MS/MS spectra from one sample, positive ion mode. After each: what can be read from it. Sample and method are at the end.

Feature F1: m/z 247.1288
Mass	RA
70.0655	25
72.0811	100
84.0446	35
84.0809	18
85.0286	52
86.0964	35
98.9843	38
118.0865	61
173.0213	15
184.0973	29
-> C10H19N2O5+; most likely C10H18N2O5 as [M+H]+. No structure assigned. Likely class: Carboxylic acids and derivatives. This scan alone may not settle the call. Elutes at 0.4 min.
Assigned peaks: m/z 184.0973 C9H14NO3+; m/z 118.0865 C5H12NO2+; m/z 86.0964 C5H12N+; m/z 85.0286 C4H5O2+; m/z 84.0809 C5H10N+; m/z 84.0446 C4H6NO+; m/z 72.0811 C4H10N+; m/z 70.0655 C4H8N+

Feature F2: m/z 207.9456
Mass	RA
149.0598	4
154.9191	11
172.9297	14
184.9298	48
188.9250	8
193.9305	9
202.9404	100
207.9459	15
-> Reads as inorganic or metal-containing ion. Elutes at 0.4 min.

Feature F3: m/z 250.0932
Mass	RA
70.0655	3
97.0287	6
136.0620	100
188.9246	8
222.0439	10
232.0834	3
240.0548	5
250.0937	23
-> The ion is C10H12N5O3+. Elutes at 0.4 min.
Assigned peaks: m/z 250.0937 C10H12N5O3+ precursor; m/z 136.0620 C5H6N5+; m/z 97.0287 C5H5O2+
Candidates, with the chance of each: 30% Adenosine, Nc1ncnc2c1ncn2C1OC(CO)C(O)C1O as [M+H-H2O]+; 7% Nc1ncnc2c1ncn2C1OC(CO)=CC1O as [M+H]+; 5% 5-(6-aminopurin-9-yl)-3-hydroxyoxolane-2-carbaldehyde, Nc1ncnc2c1ncn2C1CC(O)C(C=O)O1 as [M+H]+; 58% something else

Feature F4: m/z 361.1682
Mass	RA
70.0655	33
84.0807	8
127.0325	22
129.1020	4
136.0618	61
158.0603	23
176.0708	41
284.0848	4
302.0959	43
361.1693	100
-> Precursor loses C3H9N to 302.0959. By mass alone: 136.0618 C5H6N5+, 84.0807 C5H10N+, 70.0655 C4H8N+. Elutes at 0.5 min.

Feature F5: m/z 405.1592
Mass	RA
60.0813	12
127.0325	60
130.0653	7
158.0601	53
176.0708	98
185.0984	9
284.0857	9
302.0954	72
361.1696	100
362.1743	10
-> Candidate ion formulas, none certain: C19H25N4O4S+ (score 0.60, explains 88%). Top candidate: [M+H]+ of C19H24N4O4S. If C19H25N4O4S+: fragment formulas: 361.1696 C18H25N4O2S+, 302.0954 C15H16N3O2S+, 284.0857 C15H14N3OS+, 176.0708 C10H10NO2+, 158.0601 C10H8NO+, 130.0653 C9H8N+, 127.0325 C5H7N2S+, 60.0813 C3H10N+. Precursor loses CO2 to 361.1696. Elutes at 0.5 min.

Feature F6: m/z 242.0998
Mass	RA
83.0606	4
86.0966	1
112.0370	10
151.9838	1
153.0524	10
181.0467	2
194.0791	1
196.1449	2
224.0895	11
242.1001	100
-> Likely pantothenic acid, CC(C)(CO)C(O)C(=O)NCCC(=O)O (C9H17NO5, [M+Na]+). Likely class: Organooxygen compounds. Elutes at 0.5 min.
Assigned peaks: m/z 242.1001 C9H17NNaO5+ precursor; m/z 224.0895 C9H15NNaO4+; m/z 194.0791 C8H13NNaO3+; m/z 181.0467 C7H10NaO4+; m/z 153.0524 C6H10NaO3+; m/z 112.0370 C3H7NNaO2+; m/z 86.0966 C5H12N+
Candidates for C9H17NO5 [M+Na]+, with the chance of each: 86% pantothenic acid, CC(C)(CO)C(O)C(=O)NCCC(=O)O; 14% something else

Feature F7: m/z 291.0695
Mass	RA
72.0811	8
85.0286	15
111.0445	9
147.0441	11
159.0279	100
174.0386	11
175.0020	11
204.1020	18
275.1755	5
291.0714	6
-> [M+Na]+ of C10H12N4O5; best candidate, uncertain: Inosine, O=c1nc[nH]c2c1ncn2C1OC(CO)C(O)C1O. Elutes at 0.5 min.
Assigned peaks: m/z 291.0714 C10H12N4NaO5+ precursor; m/z 174.0386 C4H6N4O4+•; m/z 159.0279 C5H4N4NaO+; m/z 111.0445 C6H7O2+; m/z 85.0286 C4H5O2+; m/z 72.0811 C4H10N+
Candidates for C10H12N4O5 [M+Na]+, with the chance of each: 50% Inosine, O=c1nc[nH]c2c1ncn2C1OC(CO)C(O)C1O; 3% O=C1N=CN=C2C1C=NN2C1OC(CO)C(O)C1O; 47% something else

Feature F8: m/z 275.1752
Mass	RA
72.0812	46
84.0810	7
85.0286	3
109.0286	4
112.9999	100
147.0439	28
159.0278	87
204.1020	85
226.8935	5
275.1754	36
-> Ion formula probably C16H23N2O2+. Another ion of the same compound would help confirm this. Elutes at 0.5 min.

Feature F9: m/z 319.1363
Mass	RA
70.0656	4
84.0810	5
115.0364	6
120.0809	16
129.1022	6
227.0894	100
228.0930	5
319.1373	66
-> By mass alone: 129.1022 C6H13N2O+, 120.0809 C8H10N+. Elutes at 0.5 min.

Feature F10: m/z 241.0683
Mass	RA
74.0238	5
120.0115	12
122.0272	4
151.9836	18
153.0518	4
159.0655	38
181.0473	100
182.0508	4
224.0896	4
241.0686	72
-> [M+Na]+ of C9H14O6; best candidate, uncertain: triacetin, CC(=O)OCC(COC(C)=O)OC(C)=O. This scan alone may not settle the call. Elutes at 0.6 min.
Assigned peaks: m/z 241.0686 C9H14NaO6+ precursor; m/z 181.0473 C7H10NaO4+; m/z 159.0655 C7H11O4+
Candidates for C9H14O6 [M+Na]+, with the chance of each: 56% triacetin, CC(=O)OCC(COC(C)=O)OC(C)=O; 5% dimethyl 3-acetyloxypentanedioate, COC(=O)CC(CC(=O)OC)OC(C)=O; 39% something else

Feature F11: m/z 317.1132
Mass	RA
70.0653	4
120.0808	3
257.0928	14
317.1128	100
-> Ion formula probably C11H22N2NaO5S+. Another ion of the same compound would help confirm this. Elutes at 0.6 min.
Assigned peaks: m/z 317.1128 C11H22N2NaO5S+ precursor; m/z 257.0928 C9H18N2NaO3S+; m/z 120.0808 C8H10N+; m/z 70.0653 C4H8N+

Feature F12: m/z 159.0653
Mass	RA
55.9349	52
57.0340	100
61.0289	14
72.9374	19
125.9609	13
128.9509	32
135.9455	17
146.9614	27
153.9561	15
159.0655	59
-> Ion formula probably C7H11O4+. Elutes at 0.6 min.

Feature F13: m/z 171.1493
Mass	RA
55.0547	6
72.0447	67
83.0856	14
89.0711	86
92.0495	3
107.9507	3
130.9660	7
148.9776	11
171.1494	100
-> C9H19N2O+; most likely C9H18N2O as [M+H]+. No structure assigned. Elutes at 0.7 min.
Assigned peaks: m/z 171.1494 C9H19N2O+ precursor; m/z 89.0711 C3H9N2O+; m/z 83.0856 C6H11+; m/z 72.0447 C3H6NO+; m/z 55.0547 C4H7+
Candidates for C9H18N2O [M+H]+, with the chance of each: 28% 3-Cyclohexyl-1,1-dimethylurea, CN(C)C(=O)NC1CCCCC1; 72% something else

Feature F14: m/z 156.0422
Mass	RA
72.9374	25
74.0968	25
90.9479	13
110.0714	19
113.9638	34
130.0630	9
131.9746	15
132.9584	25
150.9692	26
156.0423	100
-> Reads as inorganic or metal-containing ion. This scan alone may not settle the call. Elutes at 0.7 min.

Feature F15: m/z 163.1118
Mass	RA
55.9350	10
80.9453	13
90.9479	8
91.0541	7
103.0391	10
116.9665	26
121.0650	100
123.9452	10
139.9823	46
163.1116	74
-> C11H15O+; most likely C11H14O as [M+H]+. No structure assigned. Elutes at 0.7 min.
Assigned peaks: m/z 163.1116 C11H15O+ precursor; m/z 121.0650 C8H9O+; m/z 91.0541 C7H7+
Candidates for C11H14O [M+H]+, with the chance of each: 44% 4'-Isopropylacetophenone, CC(=O)c1ccc(C(C)C)cc1; 56% something else

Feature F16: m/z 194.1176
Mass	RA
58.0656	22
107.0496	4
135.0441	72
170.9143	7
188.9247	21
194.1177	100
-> Tentatively (4-carboxyphenyl)methyl-trimethylazanium, C[N+](C)(C)Cc1ccc(C(=O)O)cc1 or a related isomer (C11H16NO2, [M]+). Likely class: Benzene and substituted derivatives. Elutes at 1.0 min.
Assigned peaks: m/z 194.1177 C11H16NO2+ precursor; m/z 135.0441 C8H7O2+; m/z 107.0496 C7H7O+; m/z 58.0656 C3H8N+
Candidates for C11H16NO2 [M]+, with the chance of each: 43% (4-carboxyphenyl)methyl-trimethylazanium, C[N+](C)(C)Cc1ccc(C(=O)O)cc1; 3% (3-carboxyphenyl)methyl-trimethylazanium, C[N+](C)(C)Cc1cccc(C(=O)O)c1; 54% something else

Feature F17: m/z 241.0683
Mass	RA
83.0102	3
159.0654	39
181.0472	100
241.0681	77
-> [M+Na]+ of C9H14O6; best candidate, uncertain: triacetin, CC(=O)OCC(COC(C)=O)OC(C)=O. Likely class: Glycerolipids. Elutes at 1.1 min.
Assigned peaks: m/z 241.0681 C9H14NaO6+ precursor; m/z 181.0472 C7H10NaO4+; m/z 159.0654 C7H11O4+
Candidates for C9H14O6 [M+Na]+, with the chance of each: 69% triacetin, CC(=O)OCC(COC(C)=O)OC(C)=O; 31% something else

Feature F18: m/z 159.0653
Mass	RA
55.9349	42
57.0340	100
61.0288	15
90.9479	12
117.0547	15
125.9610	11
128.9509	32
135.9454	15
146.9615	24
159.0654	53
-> Ion formula probably C7H11O4+. Possibly formed in the source. Elutes at 1.1 min.

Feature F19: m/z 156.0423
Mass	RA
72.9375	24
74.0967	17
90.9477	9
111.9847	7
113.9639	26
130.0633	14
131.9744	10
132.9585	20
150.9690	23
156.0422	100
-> Reads as inorganic or metal-containing ion. This scan alone may not settle the call. Elutes at 1.2 min.

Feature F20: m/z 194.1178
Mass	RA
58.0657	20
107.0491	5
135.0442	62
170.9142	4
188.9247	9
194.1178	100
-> [M]+ of C11H16NO2; best candidate, uncertain: (4-carboxyphenyl)methyl-trimethylazanium, C[N+](C)(C)Cc1ccc(C(=O)O)cc1. Elutes at 1.5 min.
Assigned peaks: m/z 194.1178 C11H16NO2+ precursor; m/z 135.0442 C8H7O2+; m/z 107.0491 C7H7O+; m/z 58.0657 C3H8N+
Candidates for C11H16NO2 [M]+, with the chance of each: 57% (4-carboxyphenyl)methyl-trimethylazanium, C[N+](C)(C)Cc1ccc(C(=O)O)cc1; 6% (3-carboxyphenyl)methyl-trimethylazanium, C[N+](C)(C)Cc1cccc(C(=O)O)c1; 37% something else

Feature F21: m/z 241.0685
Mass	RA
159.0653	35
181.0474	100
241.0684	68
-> [M+Na]+ of C9H14O6; best candidate, uncertain: triacetin, CC(=O)OCC(COC(C)=O)OC(C)=O. Likely class: Glycerolipids. Elutes at 1.6 min.
Assigned peaks: m/z 241.0684 C9H14NaO6+ precursor; m/z 181.0474 C7H10NaO4+; m/z 159.0653 C7H11O4+
Candidates for C9H14O6 [M+Na]+, with the chance of each: 69% triacetin, CC(=O)OCC(COC(C)=O)OC(C)=O; 31% something else

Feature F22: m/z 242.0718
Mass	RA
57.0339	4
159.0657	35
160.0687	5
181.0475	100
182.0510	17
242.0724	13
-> Likely triacetin, CC(=O)OCC(COC(C)=O)OC(C)=O (C9H14O6, [M+Na]+). Likely class: Glycerolipids. The selected precursor is its M+1 isotope peak. Elutes at 1.6 min.

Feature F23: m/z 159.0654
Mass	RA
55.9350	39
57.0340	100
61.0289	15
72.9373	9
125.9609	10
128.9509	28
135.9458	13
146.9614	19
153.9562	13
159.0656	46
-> Ion formula probably C7H11O4+. Possibly formed in the source. Elutes at 1.6 min.

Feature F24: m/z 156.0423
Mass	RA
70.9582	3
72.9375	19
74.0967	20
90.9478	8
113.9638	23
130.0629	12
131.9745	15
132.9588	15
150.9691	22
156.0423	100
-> Not annotated. Elutes at 1.7 min.

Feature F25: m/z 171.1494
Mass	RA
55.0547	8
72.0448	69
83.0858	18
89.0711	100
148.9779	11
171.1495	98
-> C9H19N2O+; most likely C9H18N2O as [M+H]+. No structure assigned. Elutes at 1.7 min.
Assigned peaks: m/z 171.1495 C9H19N2O+ precursor; m/z 89.0711 C3H9N2O+; m/z 83.0858 C6H11+; m/z 72.0448 C3H6NO+; m/z 55.0547 C4H7+
Candidates for C9H18N2O [M+H]+, with the chance of each: 28% 3-Cyclohexyl-1,1-dimethylurea, CN(C)C(=O)NC1CCCCC1; 72% something else

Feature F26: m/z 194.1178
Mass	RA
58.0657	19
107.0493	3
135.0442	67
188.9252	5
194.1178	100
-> [M]+ of C11H16NO2; best candidate, uncertain: (4-carboxyphenyl)methyl-trimethylazanium, C[N+](C)(C)Cc1ccc(C(=O)O)cc1. Elutes at 2.0 min.
Assigned peaks: m/z 194.1178 C11H16NO2+ precursor; m/z 135.0442 C8H7O2+; m/z 58.0657 C3H8N+
Candidates for C11H16NO2 [M]+, with the chance of each: 58% (4-carboxyphenyl)methyl-trimethylazanium, C[N+](C)(C)Cc1ccc(C(=O)O)cc1; 6% (3-carboxyphenyl)methyl-trimethylazanium, C[N+](C)(C)Cc1cccc(C(=O)O)c1; 36% something else

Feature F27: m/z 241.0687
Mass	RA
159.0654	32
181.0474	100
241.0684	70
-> Likely triacetin, CC(=O)OCC(COC(C)=O)OC(C)=O (C9H14O6, [M+Na]+). Likely class: Glycerolipids. Elutes at 2.1 min.
Assigned peaks: m/z 241.0684 C9H14NaO6+ precursor; m/z 181.0474 C7H10NaO4+; m/z 159.0654 C7H11O4+
Candidates for C9H14O6 [M+Na]+, with the chance of each: 78% triacetin, CC(=O)OCC(COC(C)=O)OC(C)=O; 22% something else

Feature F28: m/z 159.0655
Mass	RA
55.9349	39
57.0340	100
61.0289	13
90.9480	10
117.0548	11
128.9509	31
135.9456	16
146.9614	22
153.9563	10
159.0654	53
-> Ion formula probably C7H11O4+. Possibly formed in the source. Elutes at 2.1 min.
Assigned peaks: m/z 159.0654 C7H11O4+ precursor; m/z 117.0548 C5H9O3+; m/z 61.0289 C2H5O2+; m/z 57.0340 C3H5O+

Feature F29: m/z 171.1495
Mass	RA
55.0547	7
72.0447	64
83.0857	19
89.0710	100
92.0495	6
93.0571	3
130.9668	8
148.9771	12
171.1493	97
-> C9H19N2O+; most likely C9H18N2O as [M+H]+. No structure assigned. Elutes at 2.2 min.
Assigned peaks: m/z 171.1493 C9H19N2O+ precursor; m/z 92.0495 C6H6N+; m/z 89.0710 C3H9N2O+; m/z 83.0857 C6H11+; m/z 72.0447 C3H6NO+; m/z 55.0547 C4H7+
Candidates for C9H18N2O [M+H]+, with the chance of each: 28% 3-Cyclohexyl-1,1-dimethylurea, CN(C)C(=O)NC1CCCCC1; 72% something else

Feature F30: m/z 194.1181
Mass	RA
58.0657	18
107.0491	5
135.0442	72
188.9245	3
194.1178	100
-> [M]+ of C11H16NO2; best candidate, uncertain: (4-carboxyphenyl)methyl-trimethylazanium, C[N+](C)(C)Cc1ccc(C(=O)O)cc1. Elutes at 2.5 min.
Assigned peaks: m/z 194.1178 C11H16NO2+ precursor; m/z 135.0442 C8H7O2+; m/z 107.0491 C7H7O+; m/z 58.0657 C3H8N+
Candidates for C11H16NO2 [M]+, with the chance of each: 58% (4-carboxyphenyl)methyl-trimethylazanium, C[N+](C)(C)Cc1ccc(C(=O)O)cc1; 6% (3-carboxyphenyl)methyl-trimethylazanium, C[N+](C)(C)Cc1cccc(C(=O)O)c1; 36% something else

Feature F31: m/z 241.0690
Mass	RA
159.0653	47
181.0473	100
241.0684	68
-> [M+Na]+ of C9H14O6; best candidate, uncertain: triacetin, CC(=O)OCC(COC(C)=O)OC(C)=O. Likely class: Glycerolipids. Elutes at 2.6 min.
Assigned peaks: m/z 241.0684 C9H14NaO6+ precursor; m/z 181.0473 C7H10NaO4+; m/z 159.0653 C7H11O4+
Candidates for C9H14O6 [M+Na]+, with the chance of each: 69% triacetin, CC(=O)OCC(COC(C)=O)OC(C)=O; 31% something else

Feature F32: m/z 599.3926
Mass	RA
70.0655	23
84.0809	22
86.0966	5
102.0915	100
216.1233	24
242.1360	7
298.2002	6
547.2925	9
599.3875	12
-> By mass alone: 102.0915 C5H12NO+, 86.0966 C5H12N+, 84.0809 C5H10N+, 70.0655 C4H8N+. Elutes at 2.6 min.

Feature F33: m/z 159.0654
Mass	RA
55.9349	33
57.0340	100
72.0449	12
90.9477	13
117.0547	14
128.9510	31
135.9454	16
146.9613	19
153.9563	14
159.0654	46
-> Ion formula probably C7H11O4+. Possibly formed in the source. Elutes at 2.6 min.

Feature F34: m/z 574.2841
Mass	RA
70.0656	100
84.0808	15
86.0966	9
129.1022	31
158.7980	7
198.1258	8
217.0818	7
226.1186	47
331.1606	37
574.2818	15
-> C23H40N7O10+; most likely C23H39N7O10 as [M+H]+. No structure assigned. Likely class: Polypeptides. Elutes at 2.6 min.
Assigned peaks: m/z 574.2818 C23H40N7O10+ precursor; m/z 226.1186 C10H16N3O3+; m/z 217.0818 C8H13N2O5+; m/z 129.1022 C6H13N2O+; m/z 86.0966 C5H12N+; m/z 84.0808 C5H10N+; m/z 70.0656 C4H8N+

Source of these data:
Sample origin: Mus musculus
Instrument: Q Exactive
Run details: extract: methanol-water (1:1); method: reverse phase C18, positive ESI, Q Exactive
Title: ABX 3D Mouse Plates 1-16
Repository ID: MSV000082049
